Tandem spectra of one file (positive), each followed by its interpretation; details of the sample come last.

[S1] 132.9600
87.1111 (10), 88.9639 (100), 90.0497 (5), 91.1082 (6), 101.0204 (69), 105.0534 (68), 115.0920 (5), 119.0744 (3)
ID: Likely inorganic or metal-containing ion. A better scan would help confirm this. Eluted at 628 s.

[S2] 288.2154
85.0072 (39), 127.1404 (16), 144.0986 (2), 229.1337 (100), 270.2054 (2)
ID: Ion formula probably C15H30NO4+. A better scan would help confirm this. Some main peaks are unassigned, so the spectrum may be mixed. Eluted at 627 s.

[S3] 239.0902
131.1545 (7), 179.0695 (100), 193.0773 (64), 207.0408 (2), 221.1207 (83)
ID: Ion formula probably C12H15O5+. A better scan would help confirm this. Some main peaks are unassigned, so the spectrum may be mixed. Eluted at 627 s.

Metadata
Organism: Homo sapiens
Acquired on: LTQ Orbitrap Velos (Thermo Scientific)
Material: maternal plasma
Data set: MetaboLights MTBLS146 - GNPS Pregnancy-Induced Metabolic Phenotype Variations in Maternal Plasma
